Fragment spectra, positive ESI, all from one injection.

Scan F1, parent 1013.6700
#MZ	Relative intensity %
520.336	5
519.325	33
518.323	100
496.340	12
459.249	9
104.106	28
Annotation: Ion formula probably C48H100N2NaO14P2+. Another ion of the same compound would help confirm this. Retention time: 6.5 min.
Peaks:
  m/z 104.106 C5H14NO+

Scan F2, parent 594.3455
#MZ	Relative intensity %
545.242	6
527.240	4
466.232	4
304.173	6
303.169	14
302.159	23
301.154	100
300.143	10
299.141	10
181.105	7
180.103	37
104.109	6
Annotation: Ion formula probably C33H45N4O6+. The selected precursor is its M+1 isotope peak. Retention time: 6.7 min.

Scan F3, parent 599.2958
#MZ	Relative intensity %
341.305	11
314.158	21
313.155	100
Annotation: [M+H]+ of C34H38N4O6; a weak lead is C=CC1=C(C)C(=Cc2[nH]c(Cc3[nH]c(C=C4NC(=O)C(C=C)=C4C)c(C)c3CCC(=O)OC)c(CCC(=O)O)c2C)NC1=O or something close to it. Likely class: Tetrapyrroles and derivatives. Retention time: 7.0 min.
Possible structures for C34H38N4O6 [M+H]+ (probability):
  C=CC1=C(C)C(=Cc2[nH]c(Cc3[nH]c(C=C4NC(=O)C(C)=C4C=C)c(C)c3CCC(=O)O)c(CCC(=O)OC)c2C)NC1=O: 21%
  C=CC1=C(C)C(=Cc2[nH]c(Cc3[nH]c(C=C4NC(=O)C(C)=C4C=C)c(C)c3CCC(=O)OC)c(CCC(=O)O)c2C)NC1=O: 7%
  C=CC1=C(C)C(=O)NC1=Cc1[nH]c(Cc2[nH]c(C=C3NC(=O)C(C)=C3C=C)c(C)c2CCC(=O)OC)c(CCC(=O)O)c1C: 7%
  COc1cc(-c2ccc(N(C)CCN(C)c3ccc(-c4cc(OC)c(C(C)=O)c(OC)c4)nc3)cn2)cc(OC)c1C(C)=O: 6%
  C=CC1=C(C)C(=Cc2[nH]c(Cc3[nH]c(C=C4NC(=O)C(C=C)=C4C)c(C)c3CCC(=O)OC)c(CCC(=O)O)c2C)NC1=O: 4%
  something else: 55%

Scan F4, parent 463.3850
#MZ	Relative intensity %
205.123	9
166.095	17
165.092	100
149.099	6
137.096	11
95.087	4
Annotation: Ion formula probably C29H51O4+. Another ion of the same compound would help confirm this. Retention time: 7.4 min.

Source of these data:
Source: Homo sapiens
MS platform: maXis
Preparation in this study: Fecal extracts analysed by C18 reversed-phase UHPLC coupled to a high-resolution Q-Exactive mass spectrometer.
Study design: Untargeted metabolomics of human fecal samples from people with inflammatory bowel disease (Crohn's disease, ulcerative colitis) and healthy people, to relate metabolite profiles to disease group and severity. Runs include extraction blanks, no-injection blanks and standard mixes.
Sample metadata: material: feces; clinical group: ulcerative colitis
Dataset: IBD Severity Part 2 Human Samples
